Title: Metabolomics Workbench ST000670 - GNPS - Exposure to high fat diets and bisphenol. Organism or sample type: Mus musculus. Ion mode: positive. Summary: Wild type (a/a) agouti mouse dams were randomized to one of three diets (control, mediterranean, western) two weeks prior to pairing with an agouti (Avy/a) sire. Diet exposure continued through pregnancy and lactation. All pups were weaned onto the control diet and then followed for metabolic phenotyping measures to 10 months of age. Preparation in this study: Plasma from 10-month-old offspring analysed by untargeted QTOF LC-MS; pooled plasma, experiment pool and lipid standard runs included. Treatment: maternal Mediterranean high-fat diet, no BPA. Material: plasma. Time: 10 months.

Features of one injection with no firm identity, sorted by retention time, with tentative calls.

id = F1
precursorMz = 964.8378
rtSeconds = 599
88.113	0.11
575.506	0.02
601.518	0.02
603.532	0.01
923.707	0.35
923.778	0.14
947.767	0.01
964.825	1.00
Ion formula probably C62H110NO6+. A better scan would help confirm this.

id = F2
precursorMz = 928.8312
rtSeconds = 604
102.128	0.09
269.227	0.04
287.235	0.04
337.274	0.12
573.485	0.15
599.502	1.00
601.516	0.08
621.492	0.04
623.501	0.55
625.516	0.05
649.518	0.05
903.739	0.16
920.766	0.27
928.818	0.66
Ion formula probably C59H110NO6+.
Peak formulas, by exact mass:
601.516 C39H69O4+
599.502 C39H67O4+
573.485 C37H65O4+
337.274 C21H37O3+

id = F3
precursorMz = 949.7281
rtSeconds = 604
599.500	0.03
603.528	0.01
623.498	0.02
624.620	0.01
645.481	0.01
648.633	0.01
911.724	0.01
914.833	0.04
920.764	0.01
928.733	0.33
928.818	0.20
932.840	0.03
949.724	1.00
The ion is C61H98NaO6+. This ion alone may not settle the call.

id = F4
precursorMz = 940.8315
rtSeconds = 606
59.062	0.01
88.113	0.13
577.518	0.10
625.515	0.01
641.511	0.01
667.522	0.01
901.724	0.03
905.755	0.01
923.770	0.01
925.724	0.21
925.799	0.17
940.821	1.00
The ion is C60H110NO6+. A better scan would help confirm this.

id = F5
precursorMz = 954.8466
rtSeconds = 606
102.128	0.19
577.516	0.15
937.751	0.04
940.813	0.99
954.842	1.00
Ion formula probably C61H112NO6+. A better scan would help confirm this.

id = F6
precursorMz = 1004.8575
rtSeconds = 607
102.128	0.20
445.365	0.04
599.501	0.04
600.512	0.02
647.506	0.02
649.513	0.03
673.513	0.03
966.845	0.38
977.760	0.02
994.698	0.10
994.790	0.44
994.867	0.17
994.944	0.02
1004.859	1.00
Ion formula probably C65H114NO6+. A better scan would help confirm this.

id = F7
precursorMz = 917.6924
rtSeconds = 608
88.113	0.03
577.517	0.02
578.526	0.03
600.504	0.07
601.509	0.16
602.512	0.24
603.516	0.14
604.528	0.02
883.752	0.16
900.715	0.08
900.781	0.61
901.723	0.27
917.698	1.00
Ion formula probably C57H98KO6+. This ion alone may not settle the call.

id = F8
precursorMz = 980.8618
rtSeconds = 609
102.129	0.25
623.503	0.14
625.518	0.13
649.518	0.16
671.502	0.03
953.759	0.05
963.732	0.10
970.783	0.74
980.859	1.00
Ion formula probably C63H114NO6+. A better scan would help confirm this.

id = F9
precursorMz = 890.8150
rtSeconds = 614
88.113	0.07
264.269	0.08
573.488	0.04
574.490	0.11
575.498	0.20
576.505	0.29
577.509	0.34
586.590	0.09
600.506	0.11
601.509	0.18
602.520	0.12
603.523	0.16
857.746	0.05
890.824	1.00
The ion is C56H108NO6+. A better scan would help confirm this.

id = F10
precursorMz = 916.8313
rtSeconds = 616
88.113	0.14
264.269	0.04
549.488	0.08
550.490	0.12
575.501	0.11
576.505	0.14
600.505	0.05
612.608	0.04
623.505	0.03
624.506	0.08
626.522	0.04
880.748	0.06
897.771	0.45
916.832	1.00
Ion formula probably C58H110NO6+.

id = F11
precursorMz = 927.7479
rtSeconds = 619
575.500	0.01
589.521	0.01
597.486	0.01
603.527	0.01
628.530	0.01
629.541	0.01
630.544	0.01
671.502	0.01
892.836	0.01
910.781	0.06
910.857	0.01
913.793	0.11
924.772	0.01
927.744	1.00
Ion formula probably C59H100NaO6+. This ion alone may not settle the call.

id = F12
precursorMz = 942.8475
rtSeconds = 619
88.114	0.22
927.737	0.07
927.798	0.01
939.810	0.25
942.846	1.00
Ion formula probably C60H112NO6+.

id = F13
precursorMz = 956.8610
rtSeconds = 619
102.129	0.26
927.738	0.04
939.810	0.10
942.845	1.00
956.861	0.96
Ion formula probably C61H114NO6+. Likely class: Glycerolipids. A better scan would help confirm this.
Peak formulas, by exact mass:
956.861 C61H114NO6+ precursor
942.845 C60H112NO6+ (loss of CH2)

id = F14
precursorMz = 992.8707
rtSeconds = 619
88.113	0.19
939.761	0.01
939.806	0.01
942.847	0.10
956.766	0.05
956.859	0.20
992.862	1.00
Ion formula probably C64H114NO6+. A better scan would help confirm this.

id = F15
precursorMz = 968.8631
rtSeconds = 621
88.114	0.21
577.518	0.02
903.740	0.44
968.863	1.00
Ion formula probably C62H114NO6+. A better scan would help confirm this.

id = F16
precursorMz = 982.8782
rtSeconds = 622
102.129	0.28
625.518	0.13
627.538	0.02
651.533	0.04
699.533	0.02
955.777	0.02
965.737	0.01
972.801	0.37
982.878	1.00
Ion formula probably C63H116NO6+.

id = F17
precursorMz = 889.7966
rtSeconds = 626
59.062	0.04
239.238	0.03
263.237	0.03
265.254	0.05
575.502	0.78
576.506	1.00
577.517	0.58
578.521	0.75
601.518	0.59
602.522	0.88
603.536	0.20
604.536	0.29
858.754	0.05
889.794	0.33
Ion formula probably C55H105N2O6+. This ion alone may not settle the call.
Peak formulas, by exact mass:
889.794 C55H105N2O6+ precursor
858.754 C54H100NO6+ (loss of CH5N)
603.536 C39H71O4+
265.254 C18H33O+

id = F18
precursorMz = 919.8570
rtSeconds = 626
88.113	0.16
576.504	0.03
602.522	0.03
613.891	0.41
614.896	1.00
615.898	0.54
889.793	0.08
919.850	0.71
Ion formula probably C58H112NO6+. What was isolated is the M+1 isotope of that ion.

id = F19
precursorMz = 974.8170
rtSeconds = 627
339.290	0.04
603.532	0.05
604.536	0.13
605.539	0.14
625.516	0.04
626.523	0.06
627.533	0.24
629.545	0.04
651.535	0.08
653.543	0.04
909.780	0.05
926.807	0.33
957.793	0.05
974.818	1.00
The ion is C63H108NO6+. Likely class: Glycerolipids.
Peak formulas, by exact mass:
974.818 C63H108NO6+ precursor
957.793 C63H105O6+ (loss of NH3)
909.780 C58H103NO6+•
651.535 C43H71O4+
627.533 C41H71O4+
625.516 C41H69O4+
605.539 C38H71NO4+•
603.532 C39H71O4+
339.290 C21H39O3+

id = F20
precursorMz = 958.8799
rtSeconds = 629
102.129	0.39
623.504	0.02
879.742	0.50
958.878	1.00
Ion formula probably C61H116NO6+.

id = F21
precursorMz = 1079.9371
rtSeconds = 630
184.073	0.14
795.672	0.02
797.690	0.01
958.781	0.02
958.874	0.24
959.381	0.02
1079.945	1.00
A weak lead: SM 60:3;O3, C65H127N2O7P, [M+H]+.
Peak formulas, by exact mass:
1079.945 C65H128N2O7P+ precursor
797.690 C47H94N2O5P+
795.672 C47H92N2O5P+
184.073 C5H15NO4P+

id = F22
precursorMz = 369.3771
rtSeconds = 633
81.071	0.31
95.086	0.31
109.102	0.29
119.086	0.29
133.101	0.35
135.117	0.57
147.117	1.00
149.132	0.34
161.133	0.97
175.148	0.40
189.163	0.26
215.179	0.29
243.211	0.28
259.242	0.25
Small ions: 161.133 C12H17+, 149.132 C11H17+, 147.117 C11H15+, 135.117 C10H15+, 133.101 C10H13+, 119.086 C9H11+, 109.102 C8H13+, 95.086 C7H11+.

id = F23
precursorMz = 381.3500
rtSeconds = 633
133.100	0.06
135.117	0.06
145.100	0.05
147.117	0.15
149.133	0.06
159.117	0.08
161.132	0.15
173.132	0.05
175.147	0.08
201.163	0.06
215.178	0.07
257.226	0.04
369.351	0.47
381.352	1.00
Ion formula probably C28H45+.
Peak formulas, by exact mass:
381.352 C28H45+ precursor
257.226 C19H29+
215.178 C16H23+
201.163 C15H21+
175.147 C13H19+
173.132 C13H17+
161.132 C12H17+
159.117 C12H15+
149.133 C11H17+
147.117 C11H15+
135.117 C10H15+
133.100 C10H13+

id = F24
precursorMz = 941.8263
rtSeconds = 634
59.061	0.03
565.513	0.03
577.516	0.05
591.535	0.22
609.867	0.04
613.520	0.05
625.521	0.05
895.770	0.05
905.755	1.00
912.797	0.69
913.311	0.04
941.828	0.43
Ion formula probably C59H109N2O6+. This ion alone may not settle the call.

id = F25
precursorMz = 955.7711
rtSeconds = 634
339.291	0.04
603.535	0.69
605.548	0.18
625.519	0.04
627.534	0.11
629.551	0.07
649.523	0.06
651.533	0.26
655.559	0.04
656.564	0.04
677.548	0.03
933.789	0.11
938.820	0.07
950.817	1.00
Ion formula probably C61H104NaO6+.
Peak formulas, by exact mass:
649.523 C43H69O4+
339.291 C21H39O3+

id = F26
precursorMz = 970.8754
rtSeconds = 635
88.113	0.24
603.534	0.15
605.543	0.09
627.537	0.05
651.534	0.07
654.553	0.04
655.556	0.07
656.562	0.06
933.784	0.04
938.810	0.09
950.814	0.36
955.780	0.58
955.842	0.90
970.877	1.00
Ion formula probably C62H116NO6+. Much of the strong signal is not assigned to this ion.

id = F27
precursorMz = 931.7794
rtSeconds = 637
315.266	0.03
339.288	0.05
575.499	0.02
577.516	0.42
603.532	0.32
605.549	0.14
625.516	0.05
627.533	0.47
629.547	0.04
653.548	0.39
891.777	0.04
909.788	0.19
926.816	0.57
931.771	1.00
Ion formula probably C59H104NaO6+.
Peak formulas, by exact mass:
931.771 C59H104NaO6+ precursor
315.266 C20H36NaO+

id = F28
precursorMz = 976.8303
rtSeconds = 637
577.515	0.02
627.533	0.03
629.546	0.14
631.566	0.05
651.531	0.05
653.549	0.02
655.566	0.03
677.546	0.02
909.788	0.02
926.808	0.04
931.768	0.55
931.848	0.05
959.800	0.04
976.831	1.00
The ion is C63H110NO6+.

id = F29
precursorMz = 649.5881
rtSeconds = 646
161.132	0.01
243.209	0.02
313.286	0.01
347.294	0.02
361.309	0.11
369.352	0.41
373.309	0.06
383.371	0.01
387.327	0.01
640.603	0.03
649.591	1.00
A weak lead: CE 18:2, C45H76O2, [M+H]+.
Peak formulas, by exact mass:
649.591 C45H77O2+ precursor
373.309 C25H41O2+
369.352 C27H45+
361.309 C24H41O2+
347.294 C23H39O2+
